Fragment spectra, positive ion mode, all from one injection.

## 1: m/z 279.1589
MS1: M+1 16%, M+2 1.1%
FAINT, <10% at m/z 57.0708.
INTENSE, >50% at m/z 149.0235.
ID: Main product ions: 149.0235 C8H5O3+, 57.0708 C4H9+. Tentatively Dibutyl phthalate, CCCCOC(=O)c1ccccc1C(=O)OCCCC or a related isomer (C16H22O4, [M+H]+). Class: Benzene and substituted derivatives. Confidence 0.68. It comes off at 667 s. CE 30.
Chance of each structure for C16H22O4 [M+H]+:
Dibutyl phthalate, CCCCOC(=O)c1ccccc1C(=O)OCCCC (0.68)
Diisobutyl phthalate, CC(C)COC(=O)c1ccccc1C(=O)OCC(C)C (0.09)
not listed (0.23)

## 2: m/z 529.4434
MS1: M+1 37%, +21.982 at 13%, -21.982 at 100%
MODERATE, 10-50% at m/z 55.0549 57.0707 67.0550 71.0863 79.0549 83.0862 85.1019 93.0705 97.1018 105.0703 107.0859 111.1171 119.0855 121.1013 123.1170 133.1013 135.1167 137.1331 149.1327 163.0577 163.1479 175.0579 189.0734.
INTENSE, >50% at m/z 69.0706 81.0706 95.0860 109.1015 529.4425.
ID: Low-mass fragments fit 109.1015 C8H13+, 95.0860 C7H11+, 83.0862 C6H11+, 81.0706 C6H9+, 69.0706 C5H9+. It comes off at 667 s. CE 30.

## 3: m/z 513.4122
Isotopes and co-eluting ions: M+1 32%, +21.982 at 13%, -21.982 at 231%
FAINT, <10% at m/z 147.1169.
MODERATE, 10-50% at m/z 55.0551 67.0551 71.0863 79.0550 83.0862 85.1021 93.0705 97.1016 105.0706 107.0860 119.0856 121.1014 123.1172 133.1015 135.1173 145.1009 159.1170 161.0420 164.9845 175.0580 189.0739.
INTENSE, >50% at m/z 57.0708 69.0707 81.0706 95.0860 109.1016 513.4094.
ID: Low-mass fragments fit 109.1016 C8H13+, 95.0860 C7H11+, 81.0706 C6H9+, 69.0707 C5H9+, 57.0708 C4H9+. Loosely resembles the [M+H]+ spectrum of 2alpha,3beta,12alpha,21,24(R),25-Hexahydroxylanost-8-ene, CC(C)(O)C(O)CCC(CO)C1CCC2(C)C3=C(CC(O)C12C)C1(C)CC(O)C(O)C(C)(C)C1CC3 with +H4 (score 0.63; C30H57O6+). It comes off at 666 s. CE 30.

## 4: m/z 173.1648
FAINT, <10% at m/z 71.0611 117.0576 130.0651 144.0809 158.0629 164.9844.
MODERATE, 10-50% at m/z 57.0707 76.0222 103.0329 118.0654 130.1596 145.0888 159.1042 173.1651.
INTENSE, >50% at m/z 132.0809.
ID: Low-mass fragments fit 130.1596 C8H20N+, 71.0611 C3H7N2+, 57.0707 C4H9+. The spectrum may be mixed. It comes off at 666 s. CE 30.

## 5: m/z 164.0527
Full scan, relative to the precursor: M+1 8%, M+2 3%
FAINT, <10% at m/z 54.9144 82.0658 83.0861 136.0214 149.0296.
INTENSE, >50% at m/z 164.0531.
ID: Losses from the precursor: C2H4 to 136.0214. Likely formula C9H9NS ([M+H]+, ion C9H10NS+). Confidence 0.73. It comes off at 667 s. CE 30.
Chance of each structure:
2-ethyl-1,3-benzothiazole, CCc1nc2ccccc2s1 as [M+H]+ (0.27)
7-ethylthieno[3,2-c]pyridine, CCc1cncc2ccsc12 as [M+H]+ (0.04)
2,3-dimethyl-1,3-benzothiazol-3-ium, Cc1sc2ccccc2[n+]1C as [M]+ (0.03)
not listed (0.66)

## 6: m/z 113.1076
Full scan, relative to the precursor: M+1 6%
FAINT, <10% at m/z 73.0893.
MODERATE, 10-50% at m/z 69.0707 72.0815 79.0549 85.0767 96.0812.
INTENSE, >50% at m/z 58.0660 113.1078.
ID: Losses from the precursor: NH3 to 96.0812, C2H4 to 85.0767. Likely formula C6H12N2 ([M+H]+, ion C6H13N2+). Confidence 0.73. It comes off at 667 s. CE 30.

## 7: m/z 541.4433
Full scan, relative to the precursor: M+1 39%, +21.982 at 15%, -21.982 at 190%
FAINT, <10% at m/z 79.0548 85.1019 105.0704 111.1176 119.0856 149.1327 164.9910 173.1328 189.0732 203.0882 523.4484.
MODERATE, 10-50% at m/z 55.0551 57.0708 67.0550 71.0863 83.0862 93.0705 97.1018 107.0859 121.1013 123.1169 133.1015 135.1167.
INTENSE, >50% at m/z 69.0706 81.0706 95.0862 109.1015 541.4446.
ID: Low-mass fragments fit 109.1015 C8H13+, 95.0862 C7H11+, 83.0862 C6H11+, 81.0706 C6H9+, 69.0706 C5H9+. It comes off at 667 s. CE 30.

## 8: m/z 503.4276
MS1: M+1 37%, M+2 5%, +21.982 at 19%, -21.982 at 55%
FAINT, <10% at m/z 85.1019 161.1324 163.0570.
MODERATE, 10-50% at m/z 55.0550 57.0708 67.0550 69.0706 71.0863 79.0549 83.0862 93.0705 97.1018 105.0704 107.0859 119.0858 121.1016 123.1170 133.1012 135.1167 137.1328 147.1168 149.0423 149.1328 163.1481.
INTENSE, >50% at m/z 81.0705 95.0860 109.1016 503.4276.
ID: Low-mass fragments fit 109.1016 C8H13+, 107.0859 C8H11+, 95.0860 C7H11+, 81.0705 C6H9+, 69.0706 C5H9+. Formula candidates: C33H59OS+, score 0.51. Top candidate: [M+H]+ of C33H58OS. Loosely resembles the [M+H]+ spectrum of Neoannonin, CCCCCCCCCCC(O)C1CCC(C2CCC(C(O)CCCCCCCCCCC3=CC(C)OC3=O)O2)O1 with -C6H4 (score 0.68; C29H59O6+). It comes off at 667 s. CE 30.

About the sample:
Organism or sample type: Homo sapiens
Instrument: Thermo Q Exactive Orbitrap
Method: positive mode, reversed phase
Time: 24 h
Material: cultured cells
Strain: T24 bladder cancer cell line
Treatment: normoxia (control)
Run details: sample source: T24 cells
Title: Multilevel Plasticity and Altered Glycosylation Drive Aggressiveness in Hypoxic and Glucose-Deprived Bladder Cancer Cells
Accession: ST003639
